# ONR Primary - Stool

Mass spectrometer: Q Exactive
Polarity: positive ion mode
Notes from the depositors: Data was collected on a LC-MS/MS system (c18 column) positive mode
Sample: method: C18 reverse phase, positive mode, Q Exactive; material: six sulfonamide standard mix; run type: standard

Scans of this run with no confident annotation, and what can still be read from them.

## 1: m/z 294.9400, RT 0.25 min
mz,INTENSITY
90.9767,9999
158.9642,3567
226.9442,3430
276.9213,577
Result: Probably not a sample metabolite as such: salt cluster ion, C4O4F6Na3+.

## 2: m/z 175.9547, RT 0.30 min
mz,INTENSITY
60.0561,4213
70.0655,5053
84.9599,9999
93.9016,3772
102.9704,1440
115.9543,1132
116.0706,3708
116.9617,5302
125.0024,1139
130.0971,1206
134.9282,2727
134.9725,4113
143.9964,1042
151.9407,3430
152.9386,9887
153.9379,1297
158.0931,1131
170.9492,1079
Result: Unknown.

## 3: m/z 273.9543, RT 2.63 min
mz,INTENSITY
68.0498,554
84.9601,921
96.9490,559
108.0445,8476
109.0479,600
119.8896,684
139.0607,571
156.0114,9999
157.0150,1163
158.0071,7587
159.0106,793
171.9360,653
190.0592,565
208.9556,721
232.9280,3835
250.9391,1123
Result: Not annotated.

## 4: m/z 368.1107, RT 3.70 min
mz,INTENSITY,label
350.1001,5961,C18H17NNaO5+
351.1037,402,
368.1107,9999,precursor
Result: Ion formula probably C18H19NNaO6+.

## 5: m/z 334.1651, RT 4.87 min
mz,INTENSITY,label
68.0448,666,
191.8493,709,
212.1086,834,
228.1017,3916,C14H14NO2+
228.1782,765,
229.1100,1211,C14H15NO2+•
274.1437,4721,C16H20NO3+
288.1220,9999,C16H18NO4+
306.1706,1011,C17H24NO4+
334.1654,1290,precursor
Result: C18H24NO5+; most likely C18H23NO5 as [M+H]+. No structure assigned.

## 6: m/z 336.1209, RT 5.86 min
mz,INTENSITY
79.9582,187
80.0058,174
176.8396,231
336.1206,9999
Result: The ion is C18H19NNaO4+. Another ion of the same compound would help confirm this.

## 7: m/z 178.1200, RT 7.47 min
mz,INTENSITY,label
58.0389,493,
58.0657,2451,C3H8N+
65.9285,532,
70.9421,973,
88.0218,1084,
91.0544,2408,C7H7+
96.9375,602,
102.9485,1151,
111.9681,777,
114.9481,626,
119.0492,6210,C8H7O+
132.9584,651,
140.9506,909,
155.9746,4328,
178.1221,9999,precursor
Result: C11H16NO+; most likely C11H15NO as [M+H]+. No structure assigned.
